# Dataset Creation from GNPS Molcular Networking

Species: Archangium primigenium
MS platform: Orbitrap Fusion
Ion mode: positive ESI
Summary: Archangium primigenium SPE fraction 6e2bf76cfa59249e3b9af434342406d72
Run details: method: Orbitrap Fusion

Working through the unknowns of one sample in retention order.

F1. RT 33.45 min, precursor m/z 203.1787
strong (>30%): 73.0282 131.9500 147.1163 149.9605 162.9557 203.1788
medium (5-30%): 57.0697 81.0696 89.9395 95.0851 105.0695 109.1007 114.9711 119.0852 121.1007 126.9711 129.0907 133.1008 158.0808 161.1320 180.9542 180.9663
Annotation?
Ion formula C15H23+; adduct and structure open.

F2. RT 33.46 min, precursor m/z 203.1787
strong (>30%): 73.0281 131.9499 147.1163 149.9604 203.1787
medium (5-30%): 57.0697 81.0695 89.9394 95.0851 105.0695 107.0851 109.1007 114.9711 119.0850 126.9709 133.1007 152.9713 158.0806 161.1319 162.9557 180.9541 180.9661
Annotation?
Ion formula C15H23+; adduct and structure open.

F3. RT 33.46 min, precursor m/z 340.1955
strong (>30%): 106.0494
medium (5-30%): 59.0490 [C3H7O+] 60.0442 73.0281 [C3H5O2+] 81.0696 [C6H9+] 87.0438 [C4H7O2+] 88.0390 95.0851 [C7H11+] 101.0593 [C5H9O2+] 109.1009 [C8H13+] 135.1162 [C10H15+]
weak (<5%): 67.0539 [C5H7+] 69.0697 93.0695 97.0644 107.0851 121.1010 [C9H13+] 133.1008 161.1319 217.1941 305.1186 322.2365
Annotation?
Ion formula C14H30NO8+; adduct and structure open. A better scan would help confirm this. Confidence 0.93.

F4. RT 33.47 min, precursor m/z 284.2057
strong (>30%): 57.0697 [C4H9+] 73.0282 [C3H5O2+] 89.0593 [C4H9O2+] 133.0855 [C6H13O3+] 238.0968 239.1480 [C10H23O6+ loss of C2H7N]
medium (5-30%): 59.0489 [C3H7O+] 69.0697 [C5H9+] 81.0695 [C6H9+] 83.0852 [C6H11+] 95.0851 [C7H11+] 107.0853 [C8H11+] 109.1010 [C8H13+] 121.1008 [C9H13+] 125.0957 [C8H13O+] 137.0957 [C9H13O+] 143.1063 [C8H15O2+] 177.1114 207.1373 213.0652 244.0621 262.0732
Annotation?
Tentative composition C12H30NO6+. This spectrum alone may not be enough to confirm it. Confidence 0.77.
Candidates for C12H26O6 [M+NH4]+, with the chance of each: 0.39 3,6,9,12,15-Pentaoxaheptadecan-1-ol, CCOCCOCCOCCOCCOCCO | 0.61 not listed

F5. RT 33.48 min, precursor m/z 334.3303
strong (>30%): 57.0697 [C4H9+] 71.0853 [C5H11+] 85.1009 [C6H13+] 89.0593 227.2000
medium (5-30%): 59.0489 [C3H7O+] 73.0281 [C3H5O2+] 87.0437 [C4H7O2+] 107.0698 [C4H11O3+] 133.0855 151.0959 195.1220 228.2030
weak (<5%): 69.0697 72.0886 73.0646 74.0962 83.0852 97.1007 99.1165 130.0858 177.1116
Identity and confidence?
Ion C19H44NO3+, likely [M+NH4]+ of C19H40O3; structure open. Confidence 0.80.
Candidates for C19H40O3 [M+NH4]+, with the chance of each: 0.46 2-(2-pentadecoxyethoxy)ethanol, CCCCCCCCCCCCCCCOCCOCCO | 0.54 not listed

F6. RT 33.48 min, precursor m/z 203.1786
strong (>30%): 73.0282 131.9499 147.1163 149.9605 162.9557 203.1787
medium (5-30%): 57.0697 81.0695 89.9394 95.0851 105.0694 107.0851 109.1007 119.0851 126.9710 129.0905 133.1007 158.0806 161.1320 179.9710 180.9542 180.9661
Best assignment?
Ion formula C15H23+; adduct and structure open.

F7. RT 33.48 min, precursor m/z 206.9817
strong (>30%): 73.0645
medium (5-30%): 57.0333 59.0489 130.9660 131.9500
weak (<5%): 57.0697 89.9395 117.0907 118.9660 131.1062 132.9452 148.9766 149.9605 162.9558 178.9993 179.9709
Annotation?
Formula: undetermined. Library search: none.

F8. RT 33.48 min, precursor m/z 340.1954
strong (>30%): 106.0494
medium (5-30%): 59.0489 [C3H7O+] 60.0442 73.0281 [C3H5O2+] 81.0696 [C6H9+] 87.0437 [C4H7O2+] 88.0389 95.0852 [C7H11+] 109.1008 [C8H13+]
weak (<5%): 57.0696 67.0540 69.0696 93.0695 101.0594 107.0850 121.1007 123.1163 135.1163 [C10H15+] 147.1165 161.1321 217.1944 322.2370
What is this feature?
Ion formula C14H30NO8+; adduct and structure open. A better scan would help confirm this. Confidence 0.95.

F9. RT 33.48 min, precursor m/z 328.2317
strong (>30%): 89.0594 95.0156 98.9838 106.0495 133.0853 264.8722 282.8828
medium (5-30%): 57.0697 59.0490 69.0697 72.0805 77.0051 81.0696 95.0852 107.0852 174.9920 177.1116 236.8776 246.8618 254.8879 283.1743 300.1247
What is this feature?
Tentative composition C14H34NO7+. A better scan would help confirm this.

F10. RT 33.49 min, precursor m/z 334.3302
strong (>30%): 57.0697 [C4H9+] 71.0853 [C5H11+] 85.1008 [C6H13+] 89.0593 227.1998
medium (5-30%): 59.0489 [C3H7O+] 73.0281 [C3H5O2+] 87.0437 [C4H7O2+] 99.1166 [C7H15+] 107.0700 [C4H11O3+] 133.0854 151.0960 195.1221 228.2030
weak (<5%): 58.0729 69.0697 73.0644 74.0962 81.0696 83.0853 107.0850 177.1115
What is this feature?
Ion C19H44NO3+, likely [M+NH4]+ of C19H40O3; structure open. Confidence 0.80.
Candidates for C19H40O3 [M+NH4]+, with the chance of each: 0.46 2-(2-pentadecoxyethoxy)ethanol, CCCCCCCCCCCCCCCOCCOCCO | 0.54 not listed

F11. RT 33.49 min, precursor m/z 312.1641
strong (>30%): 73.0281 [C3H5O2+] 89.0593 [C4H9O2+] 133.0854 [C6H13O3+] 239.1481 [C10H23O6+ loss of C2H3NO2]
medium (5-30%): 57.0697 [C4H9+] 59.0490 [C3H7O+] 69.0697 [C5H9+] 91.0538 [C7H7+] 98.9838 177.1116 [C8H17O4+] 230.8892 248.8996 266.9108
weak (<5%): 81.0696 [C6H9+] 95.0851 [C7H11+] 101.0593 [C5H9O2+] 109.1008 [C8H13+] 149.0229 [C8H5O3+] 151.0959 191.1424 195.1221 [C8H19O5+] 202.8943
Which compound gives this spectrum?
Ion C12H26NO8+, likely [M+NH4]+ of C12H22O8; structure open. Confidence 0.77.
Candidates for C12H22O8 [M+NH4]+, with the chance of each: 0.14 O=COCCOCCOCCOCCOCCOC=O (in silico) | 0.07 O=C(O)CCOCCOCCOCCOCCC(=O)O | 0.79 not listed

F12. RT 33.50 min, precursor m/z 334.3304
strong (>30%): 57.0697 [C4H9+] 71.0853 [C5H11+] 85.1008 [C6H13+] 89.0594 227.1999
medium (5-30%): 59.0489 [C3H7O+] 73.0282 [C3H5O2+] 87.0437 [C4H7O2+] 107.0698 [C4H11O3+] 133.0855 151.0960 195.1220 228.2032
weak (<5%): 58.0730 69.0695 72.0886 73.0645 83.0851 90.0627 99.1164 109.1008 177.1117
Best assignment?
Ion C19H44NO3+, likely [M+NH4]+ of C19H40O3; structure open. Confidence 0.80.
Candidates for C19H40O3 [M+NH4]+, with the chance of each: 0.46 2-(2-pentadecoxyethoxy)ethanol, CCCCCCCCCCCCCCCOCCOCCO | 0.54 not listed

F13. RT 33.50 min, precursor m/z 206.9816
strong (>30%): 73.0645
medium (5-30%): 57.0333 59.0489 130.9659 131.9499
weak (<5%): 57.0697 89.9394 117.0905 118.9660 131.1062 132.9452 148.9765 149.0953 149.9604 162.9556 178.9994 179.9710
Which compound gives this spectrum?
Formula: undetermined. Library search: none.

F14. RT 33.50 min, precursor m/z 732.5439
strong (>30%): 89.0593 [C4H9O2+] 117.0906 [C6H13O2+]
medium (5-30%): 81.0696 [C6H9+] 87.0436 [C4H7O2+] 99.0801 [C6H11O+] 115.0749 [C6H11O2+] 125.0955 [C8H13O+] 133.0855 [C6H13O3+] 157.1217 [C9H17O2+] 175.1323 [C9H19O3+] 177.1117 [C8H17O4+]
weak (<5%): 85.0644 85.1007 90.0630 94.9802 101.0592 [C5H9O2+] 101.0956 103.0749 [C5H11O2+] 107.0852 [C8H11+] 109.1004 129.0903 233.1739 [C12H25O4+]
Identity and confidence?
Ion C36H78NO13+, likely [M+NH4]+ of C36H74O13; structure open. Likely class: Organooxygen compounds. Confidence 0.81.

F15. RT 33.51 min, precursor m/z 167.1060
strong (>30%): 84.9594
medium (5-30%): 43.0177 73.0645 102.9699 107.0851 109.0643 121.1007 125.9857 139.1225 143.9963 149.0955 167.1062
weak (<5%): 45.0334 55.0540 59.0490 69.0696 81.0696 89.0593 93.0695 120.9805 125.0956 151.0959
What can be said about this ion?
Ion C10H15O2+, likely [M+H]+ of C10H14O2; structure open. Some main peaks are unassigned, so the spectrum may be mixed.

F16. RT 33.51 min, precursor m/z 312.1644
strong (>30%): 73.0281 [C3H5O2+] 89.0593 [C4H9O2+] 133.0854 [C6H13O3+] 239.1482 [C10H23O6+ loss of C2H3NO2]
medium (5-30%): 59.0489 [C3H7O+] 91.0539 [C7H7+] 98.9839 177.1113 [C8H17O4+] 230.8893 248.8998 266.9106
weak (<5%): 69.0697 [C5H9+] 87.0437 101.0594 107.0852 [C8H11+] 109.1008 [C8H13+] 149.0230 [C8H5O3+] 151.0960 [C6H15O4+] 191.1425 220.9045 240.1514 295.2260
Annotation?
Ion C12H26NO8+, likely [M+NH4]+ of C12H22O8; structure open. Confidence 0.78.
Candidates for C12H22O8 [M+NH4]+, with the chance of each: 0.14 O=COCCOCCOCCOCCOCCOC=O (in silico) | 0.07 O=C(O)CCOCCOCCOCCOCCC(=O)O | 0.79 not listed

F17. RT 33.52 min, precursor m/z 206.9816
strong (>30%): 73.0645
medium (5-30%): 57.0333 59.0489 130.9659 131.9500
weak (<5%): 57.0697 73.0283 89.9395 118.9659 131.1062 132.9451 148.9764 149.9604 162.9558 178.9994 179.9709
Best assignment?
Formula: undetermined. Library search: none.

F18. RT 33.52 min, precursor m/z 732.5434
strong (>30%): 89.0593 [C4H9O2+] 117.0906 [C6H13O2+]
medium (5-30%): 81.0697 [C6H9+] 87.0438 [C4H7O2+] 99.0801 [C6H11O+] 101.0955 [C6H13O+] 109.1008 [C8H13+] 115.0749 [C6H11O2+] 133.0854 [C6H13O3+] 157.1218 [C9H17O2+] 175.1325 [C9H19O3+] 177.1119 [C8H17O4+]
weak (<5%): 80.0541 85.0643 [C5H9O+] 93.0695 [C7H9+] 95.0849 97.0643 101.0593 129.0906 [C7H13O2+] 143.1059 147.1011 233.1734 [C12H25O4+]
Which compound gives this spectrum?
Ion C36H78NO13+, likely [M+NH4]+ of C36H74O13; structure open. Confidence 0.80.

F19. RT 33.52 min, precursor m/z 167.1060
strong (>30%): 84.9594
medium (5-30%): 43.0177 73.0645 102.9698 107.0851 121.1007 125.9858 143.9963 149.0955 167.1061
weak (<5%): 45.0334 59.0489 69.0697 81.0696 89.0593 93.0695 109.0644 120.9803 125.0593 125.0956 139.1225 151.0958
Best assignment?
Tentative composition C10H15O2+. Some main peaks are unassigned, so the spectrum may be mixed.

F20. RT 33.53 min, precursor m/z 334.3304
strong (>30%): 57.0697 [C4H9+] 71.0853 [C5H11+] 85.1008 [C6H13+] 89.0594 227.1999
medium (5-30%): 59.0489 [C3H7O+] 73.0282 [C3H5O2+] 87.0437 [C4H7O2+] 107.0698 [C4H11O3+] 133.0855 151.0960 195.1221 228.2033
weak (<5%): 58.0730 69.0696 [C5H9+] 73.0645 74.0961 83.0853 97.1008 99.1164 115.0750 177.1116
Identity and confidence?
Ion C19H44NO3+, likely [M+NH4]+ of C19H40O3; structure open. Confidence 0.80.
Candidates for C19H40O3 [M+NH4]+, with the chance of each: 0.46 2-(2-pentadecoxyethoxy)ethanol, CCCCCCCCCCCCCCCOCCOCCO | 0.54 not listed

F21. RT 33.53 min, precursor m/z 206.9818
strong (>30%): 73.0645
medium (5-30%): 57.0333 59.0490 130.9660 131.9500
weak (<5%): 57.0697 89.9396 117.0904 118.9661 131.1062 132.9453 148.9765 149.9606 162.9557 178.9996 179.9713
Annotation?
Formula: undetermined. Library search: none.

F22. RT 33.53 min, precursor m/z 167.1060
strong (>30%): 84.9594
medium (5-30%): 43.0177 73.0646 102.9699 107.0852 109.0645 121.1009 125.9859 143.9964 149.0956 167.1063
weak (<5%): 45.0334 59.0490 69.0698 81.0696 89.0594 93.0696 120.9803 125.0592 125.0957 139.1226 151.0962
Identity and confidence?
Ion C10H15O2+, likely [M+H]+ of C10H14O2; structure open. Some main peaks are unassigned, so the spectrum may be mixed.
